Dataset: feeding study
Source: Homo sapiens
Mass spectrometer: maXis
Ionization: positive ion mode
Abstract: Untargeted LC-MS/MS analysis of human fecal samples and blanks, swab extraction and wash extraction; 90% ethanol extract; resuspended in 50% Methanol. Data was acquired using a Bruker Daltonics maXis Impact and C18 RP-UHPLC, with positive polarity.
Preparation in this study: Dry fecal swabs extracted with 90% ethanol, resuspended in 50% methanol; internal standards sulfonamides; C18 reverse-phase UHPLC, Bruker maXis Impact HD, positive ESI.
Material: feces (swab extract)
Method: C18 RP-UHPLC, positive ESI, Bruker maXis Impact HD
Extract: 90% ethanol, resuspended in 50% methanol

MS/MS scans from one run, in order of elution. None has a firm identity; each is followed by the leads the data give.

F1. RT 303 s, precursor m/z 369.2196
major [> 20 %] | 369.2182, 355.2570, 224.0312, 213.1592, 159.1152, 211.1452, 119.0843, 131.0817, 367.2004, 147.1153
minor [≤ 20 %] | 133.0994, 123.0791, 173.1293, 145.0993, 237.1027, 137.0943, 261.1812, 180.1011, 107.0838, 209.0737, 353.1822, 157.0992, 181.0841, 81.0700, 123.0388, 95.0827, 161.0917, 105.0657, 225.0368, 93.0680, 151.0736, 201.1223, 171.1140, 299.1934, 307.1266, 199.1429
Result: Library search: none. No confident formula. By mass alone: 161.0917 C6H13N2O3+, 131.0817 C5H11N2O2+, 105.0657 C3H9N2O2+, 81.0700 C6H9+.

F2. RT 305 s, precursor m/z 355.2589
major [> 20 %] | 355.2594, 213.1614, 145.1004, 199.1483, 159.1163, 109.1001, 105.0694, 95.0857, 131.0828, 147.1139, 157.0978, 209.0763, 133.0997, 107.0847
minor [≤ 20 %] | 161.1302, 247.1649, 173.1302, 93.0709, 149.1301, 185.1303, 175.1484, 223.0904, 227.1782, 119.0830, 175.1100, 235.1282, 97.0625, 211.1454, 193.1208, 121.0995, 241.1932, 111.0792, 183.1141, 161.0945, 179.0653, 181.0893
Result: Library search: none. No confident formula. By mass alone: 159.1163 C12H15+, 105.0694 C8H9+, 95.0857 C7H11+.

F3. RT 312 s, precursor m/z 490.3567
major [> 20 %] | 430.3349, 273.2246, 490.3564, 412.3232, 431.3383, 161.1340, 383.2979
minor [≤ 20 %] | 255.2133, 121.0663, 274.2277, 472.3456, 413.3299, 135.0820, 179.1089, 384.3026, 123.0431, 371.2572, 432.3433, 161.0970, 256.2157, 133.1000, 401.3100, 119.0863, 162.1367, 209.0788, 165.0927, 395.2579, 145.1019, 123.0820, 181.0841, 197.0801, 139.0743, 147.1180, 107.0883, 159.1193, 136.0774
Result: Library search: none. No confident formula. Neutral losses: H2O to 472.3456, C2H4O2 to 430.3349. By mass alone: 145.1019 C11H13+, 119.0863 C9H11+.

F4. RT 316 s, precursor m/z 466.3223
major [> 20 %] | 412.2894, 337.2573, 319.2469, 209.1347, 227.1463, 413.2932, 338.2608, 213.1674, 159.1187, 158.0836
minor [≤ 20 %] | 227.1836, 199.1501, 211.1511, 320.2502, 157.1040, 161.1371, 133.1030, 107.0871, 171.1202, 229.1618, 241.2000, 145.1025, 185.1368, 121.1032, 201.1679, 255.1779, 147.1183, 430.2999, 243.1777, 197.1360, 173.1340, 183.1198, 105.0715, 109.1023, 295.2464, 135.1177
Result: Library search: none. No confident formula. Neutral losses: 3 H2O to 412.2894. By mass alone: 135.1177 C10H15+.

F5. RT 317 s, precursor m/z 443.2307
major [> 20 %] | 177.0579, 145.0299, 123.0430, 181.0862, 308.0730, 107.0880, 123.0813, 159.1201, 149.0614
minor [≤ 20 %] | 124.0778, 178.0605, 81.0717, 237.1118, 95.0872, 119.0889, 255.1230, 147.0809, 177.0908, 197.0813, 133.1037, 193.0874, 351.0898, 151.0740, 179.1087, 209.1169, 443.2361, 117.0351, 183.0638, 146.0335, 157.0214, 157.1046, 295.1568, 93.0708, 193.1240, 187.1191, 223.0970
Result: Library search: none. No confident formula. By mass alone: 93.0708 C7H9+.

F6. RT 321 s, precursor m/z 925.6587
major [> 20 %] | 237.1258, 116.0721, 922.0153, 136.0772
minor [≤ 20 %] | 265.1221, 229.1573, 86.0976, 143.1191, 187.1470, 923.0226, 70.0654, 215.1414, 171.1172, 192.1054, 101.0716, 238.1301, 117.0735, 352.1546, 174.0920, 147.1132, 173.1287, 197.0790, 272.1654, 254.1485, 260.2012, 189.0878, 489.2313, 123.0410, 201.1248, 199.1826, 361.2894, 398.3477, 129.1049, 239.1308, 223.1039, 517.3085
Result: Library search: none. No confident formula. By mass alone: 171.1172 C13H15+, 70.0654 C4H8N+.

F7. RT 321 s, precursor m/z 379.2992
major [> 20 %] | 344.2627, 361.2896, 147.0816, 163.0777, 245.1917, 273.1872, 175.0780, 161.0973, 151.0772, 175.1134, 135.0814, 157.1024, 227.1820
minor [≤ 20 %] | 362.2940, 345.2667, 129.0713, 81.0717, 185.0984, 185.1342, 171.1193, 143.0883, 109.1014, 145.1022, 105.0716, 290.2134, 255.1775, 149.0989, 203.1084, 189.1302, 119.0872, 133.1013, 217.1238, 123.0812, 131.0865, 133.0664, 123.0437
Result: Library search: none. No confident formula. Neutral losses: H2O to 361.2896, H2O + NH3 to 344.2627. By mass alone: 135.0814 C9H11O+, 133.1013 C10H13+, 131.0865 C10H11+, 109.1014 C8H13+.

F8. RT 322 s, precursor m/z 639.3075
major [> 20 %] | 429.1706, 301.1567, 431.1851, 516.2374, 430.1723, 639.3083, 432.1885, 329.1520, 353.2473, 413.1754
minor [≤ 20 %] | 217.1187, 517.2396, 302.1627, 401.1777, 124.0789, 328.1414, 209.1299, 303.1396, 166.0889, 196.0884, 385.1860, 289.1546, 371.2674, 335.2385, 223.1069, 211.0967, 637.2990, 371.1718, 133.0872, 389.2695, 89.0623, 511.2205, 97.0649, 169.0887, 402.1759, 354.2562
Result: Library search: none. No confident formula. By mass alone: 97.0649 C6H9O+.

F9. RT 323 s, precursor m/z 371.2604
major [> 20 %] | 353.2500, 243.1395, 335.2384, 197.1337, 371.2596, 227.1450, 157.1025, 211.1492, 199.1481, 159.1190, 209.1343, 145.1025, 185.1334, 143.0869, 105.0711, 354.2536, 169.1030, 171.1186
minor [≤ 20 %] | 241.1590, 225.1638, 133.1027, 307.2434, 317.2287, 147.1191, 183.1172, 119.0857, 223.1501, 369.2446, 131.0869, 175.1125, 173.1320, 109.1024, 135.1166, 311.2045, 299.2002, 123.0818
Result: Composition C24H35O3+; not identified further. A better scan would help confirm this.

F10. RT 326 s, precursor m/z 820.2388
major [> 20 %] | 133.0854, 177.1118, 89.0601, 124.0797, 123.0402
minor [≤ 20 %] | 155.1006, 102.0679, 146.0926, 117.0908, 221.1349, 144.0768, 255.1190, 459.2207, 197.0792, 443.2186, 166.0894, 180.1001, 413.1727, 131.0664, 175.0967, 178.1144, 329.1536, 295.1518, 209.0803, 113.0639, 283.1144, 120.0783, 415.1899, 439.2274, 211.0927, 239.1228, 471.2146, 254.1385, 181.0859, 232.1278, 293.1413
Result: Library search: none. No confident formula. By mass alone: 144.0768 C5H10N3O2+, 89.0601 C4H9O2+. Possible markers: 89.0601 (polyethylene glycol unit).

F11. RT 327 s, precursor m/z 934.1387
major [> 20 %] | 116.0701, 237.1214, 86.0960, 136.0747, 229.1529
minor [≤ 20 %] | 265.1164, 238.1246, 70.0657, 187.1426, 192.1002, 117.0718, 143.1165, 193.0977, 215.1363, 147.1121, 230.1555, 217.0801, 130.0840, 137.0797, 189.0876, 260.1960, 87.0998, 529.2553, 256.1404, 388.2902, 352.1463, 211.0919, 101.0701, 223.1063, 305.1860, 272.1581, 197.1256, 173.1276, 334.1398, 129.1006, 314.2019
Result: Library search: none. No confident formula. By mass alone: 147.1121 C6H15N2O2+, 116.0701 C5H10NO2+, 86.0960 C5H12N+, 70.0657 C4H8N+. Possible markers: 86.0960 (leucine or isoleucine immonium).

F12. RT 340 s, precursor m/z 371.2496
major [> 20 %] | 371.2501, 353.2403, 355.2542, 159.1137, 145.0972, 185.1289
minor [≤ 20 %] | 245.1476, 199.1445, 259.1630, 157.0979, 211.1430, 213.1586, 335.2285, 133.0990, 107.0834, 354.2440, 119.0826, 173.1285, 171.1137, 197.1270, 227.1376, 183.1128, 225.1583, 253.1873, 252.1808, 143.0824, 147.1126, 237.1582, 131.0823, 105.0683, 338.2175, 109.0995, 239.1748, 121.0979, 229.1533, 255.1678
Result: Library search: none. No confident formula. Neutral losses: H2O to 353.2403, 2 H2O to 335.2285. By mass alone: 147.1126 C6H15N2O2+, 145.0972 C6H13N2O2+.

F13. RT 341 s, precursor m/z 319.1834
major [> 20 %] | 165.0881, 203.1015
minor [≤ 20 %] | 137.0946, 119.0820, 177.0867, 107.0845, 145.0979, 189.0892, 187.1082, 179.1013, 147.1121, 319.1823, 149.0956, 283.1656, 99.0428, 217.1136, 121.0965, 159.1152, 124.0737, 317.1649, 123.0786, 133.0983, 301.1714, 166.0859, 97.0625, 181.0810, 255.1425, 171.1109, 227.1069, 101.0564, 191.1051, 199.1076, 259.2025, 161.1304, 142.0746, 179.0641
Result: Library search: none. No confident formula. By mass alone: 147.1121 C6H15N2O2+, 121.0965 C4H13N2O2+.

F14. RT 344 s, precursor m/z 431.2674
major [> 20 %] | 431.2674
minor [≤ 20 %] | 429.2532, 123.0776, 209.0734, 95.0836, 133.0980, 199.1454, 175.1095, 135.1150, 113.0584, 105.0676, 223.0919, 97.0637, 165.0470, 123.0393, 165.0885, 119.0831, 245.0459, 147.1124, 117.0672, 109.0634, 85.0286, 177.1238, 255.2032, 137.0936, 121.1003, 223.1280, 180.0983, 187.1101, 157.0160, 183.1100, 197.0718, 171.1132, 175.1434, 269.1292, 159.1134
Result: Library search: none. No confident formula. By mass alone: 147.1124 C6H15N2O2+, 85.0286 C4H5O2+.

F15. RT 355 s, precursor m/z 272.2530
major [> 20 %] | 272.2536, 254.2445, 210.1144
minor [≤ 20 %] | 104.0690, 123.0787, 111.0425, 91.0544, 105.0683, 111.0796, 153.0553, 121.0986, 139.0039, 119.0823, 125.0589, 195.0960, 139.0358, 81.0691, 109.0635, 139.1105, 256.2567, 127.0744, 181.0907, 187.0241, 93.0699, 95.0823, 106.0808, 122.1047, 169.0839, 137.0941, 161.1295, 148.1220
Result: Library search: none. No confident formula.
